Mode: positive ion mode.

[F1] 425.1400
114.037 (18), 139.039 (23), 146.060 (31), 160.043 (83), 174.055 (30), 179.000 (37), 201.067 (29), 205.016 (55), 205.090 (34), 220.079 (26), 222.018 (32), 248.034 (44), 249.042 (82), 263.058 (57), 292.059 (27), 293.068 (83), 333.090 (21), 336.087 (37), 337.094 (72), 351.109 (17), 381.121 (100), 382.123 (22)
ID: No formula scored well. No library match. Retention time: 1.8 min.

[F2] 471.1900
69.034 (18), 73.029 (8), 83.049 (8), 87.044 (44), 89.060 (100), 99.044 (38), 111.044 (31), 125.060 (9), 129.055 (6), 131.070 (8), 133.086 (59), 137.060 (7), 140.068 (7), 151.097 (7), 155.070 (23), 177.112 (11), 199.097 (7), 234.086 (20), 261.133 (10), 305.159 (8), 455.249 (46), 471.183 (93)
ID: Small ions: 89.060 C4H9O2+, 87.044 C4H7O2+, 73.029 C3H5O2+, 69.034 C4H5O+. Possible markers: 89.060 (polyethylene glycol unit). No formula scored well. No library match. Retention time: 1.8 min.

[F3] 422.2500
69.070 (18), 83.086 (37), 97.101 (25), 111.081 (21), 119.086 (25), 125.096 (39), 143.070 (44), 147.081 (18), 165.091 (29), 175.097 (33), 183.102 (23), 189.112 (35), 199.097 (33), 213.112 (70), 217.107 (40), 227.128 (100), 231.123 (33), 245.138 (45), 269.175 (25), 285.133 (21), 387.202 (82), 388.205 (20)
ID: Small ions: 119.086 C9H11+, 97.101 C7H13+, 83.086 C6H11+, 69.070 C5H9+. Candidate ion formulas, none certain: C18H36N3O8+ 0.14. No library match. Retention time: 2.8 min.

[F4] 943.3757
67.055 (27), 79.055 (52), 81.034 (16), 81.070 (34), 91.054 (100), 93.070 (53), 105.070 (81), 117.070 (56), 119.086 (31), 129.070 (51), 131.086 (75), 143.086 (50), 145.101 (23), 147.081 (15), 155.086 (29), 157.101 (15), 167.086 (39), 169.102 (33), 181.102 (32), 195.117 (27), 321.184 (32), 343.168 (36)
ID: Small ions: 169.102 C13H13+, 157.101 C12H13+, 155.086 C12H11+, 145.101 C11H13+, 143.086 C11H11+, 131.086 C10H11+, 129.070 C10H9+, 119.086 C9H11+, 117.070 C9H9+, 105.070 C8H9+, 93.070 C7H9+, 91.054 C7H7+, 81.070 C6H9+, 79.055 C6H7+, 67.055 C5H7+. Possible markers: 91.054 (benzyl or tropylium). No formula scored well. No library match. Retention time: 3.5 min.

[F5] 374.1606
105.034 (5, C7H5O+), 147.044 (100, C9H7O2+), 148.048 (10), 149.060 (50, C9H9O2+), 150.063 (5), 191.070 (11, C11H11O3+), 211.097 (5, C11H15O4+)
ID: Ion C20H24NO6+, likely [M+NH4]+ of C20H20O6; structure open. A better scan would help confirm this. Retention time: 3.6 min.

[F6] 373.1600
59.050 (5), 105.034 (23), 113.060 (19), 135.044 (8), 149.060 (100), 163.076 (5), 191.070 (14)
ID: Small ions: 59.050 C3H7O+. Candidate ion formulas, none certain: C16H25N2O8+ 0.32. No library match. Retention time: 3.8 min.

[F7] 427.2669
57.070 (17, C4H9+), 71.086 (13, C5H11+), 81.070 (5, C6H9+), 85.101 (8, C6H13+), 87.044 (8, C4H7O2+), 95.049 (8, C6H7O+), 95.086 (13, C7H11+), 109.101 (5, C8H13+), 121.065 (32, C8H9O+), 123.081 (26, C8H11O+), 151.076 (11, C9H11O2+), 167.071 (100, C9H11O3+), 168.074 (9), 195.065 (100, C10H11O4+), 196.069 (10), 213.076 (50, C10H13O5+), 214.079 (5), 241.071 (9, C11H13O6+), 251.128 (11, C14H19O4+), 269.138 (18, C14H21O5+), 385.179 (18), 386.182 (5)
ID: Ion C23H39O7+, likely [M+H]+ of C23H38O7; structure open. Retention time: 4.9 min.

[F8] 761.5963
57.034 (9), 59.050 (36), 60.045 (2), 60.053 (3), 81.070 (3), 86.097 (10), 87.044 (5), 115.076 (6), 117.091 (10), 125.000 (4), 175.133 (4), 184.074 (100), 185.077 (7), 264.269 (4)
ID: Small ions: 115.076 C6H11O2+, 86.097 C5H12N+, 59.050 C3H7O+, 57.034 C3H5O+. No formula scored well. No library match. Retention time: 6.0 min.

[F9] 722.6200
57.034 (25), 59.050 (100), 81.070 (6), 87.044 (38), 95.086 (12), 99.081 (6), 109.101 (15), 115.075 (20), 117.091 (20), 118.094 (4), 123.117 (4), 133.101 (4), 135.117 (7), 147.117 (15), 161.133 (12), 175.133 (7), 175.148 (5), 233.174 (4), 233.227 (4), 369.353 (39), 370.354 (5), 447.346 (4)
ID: Small ions: 161.133 C12H17+, 147.117 C11H15+, 135.117 C10H15+, 109.101 C8H13+, 95.086 C7H11+, 87.044 C4H7O2+, 81.070 C6H9+, 59.050 C3H7O+, 57.034 C3H5O+. Candidate ion formulas, none certain: C44H85NO4P+ 0.11. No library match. Retention time: 6.4 min.

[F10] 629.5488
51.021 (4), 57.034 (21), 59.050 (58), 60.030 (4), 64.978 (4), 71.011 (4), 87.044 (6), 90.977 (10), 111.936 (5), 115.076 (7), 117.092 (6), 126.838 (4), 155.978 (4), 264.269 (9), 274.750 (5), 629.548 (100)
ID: Small ions: 117.092 C6H13O2+, 87.044 C4H7O2+, 59.050 C3H7O+, 57.034 C3H5O+. Candidate ion formulas, none certain: C36H73N2O6+ 0.12. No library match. Retention time: 6.7 min.

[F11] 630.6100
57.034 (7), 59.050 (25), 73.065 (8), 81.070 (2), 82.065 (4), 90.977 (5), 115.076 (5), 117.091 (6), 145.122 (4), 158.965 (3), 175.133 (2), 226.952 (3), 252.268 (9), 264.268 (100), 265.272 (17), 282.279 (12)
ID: Small ions: 59.050 C3H7O+, 57.034 C3H5O+. No formula scored well. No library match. Retention time: 6.9 min.

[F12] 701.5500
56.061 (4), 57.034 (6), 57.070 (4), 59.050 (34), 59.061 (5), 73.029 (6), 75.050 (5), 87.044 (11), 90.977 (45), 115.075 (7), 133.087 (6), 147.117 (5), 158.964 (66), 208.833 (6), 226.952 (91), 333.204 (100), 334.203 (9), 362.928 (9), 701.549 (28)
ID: Ion formula probably C42H78KO5+. Another ion of the same compound would help confirm this. Some main peaks are unassigned, so the spectrum may be mixed. Retention time: 7.5 min.

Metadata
Species: Homo sapiens
MS platform: Q Exactive
Study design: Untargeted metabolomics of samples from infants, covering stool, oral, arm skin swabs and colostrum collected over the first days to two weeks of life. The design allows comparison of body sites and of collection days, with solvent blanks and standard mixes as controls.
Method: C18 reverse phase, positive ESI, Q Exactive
Material: feces
Extract: ethanol-water (9:1)
Tags: SEED, untargeted metabolomics, fecal
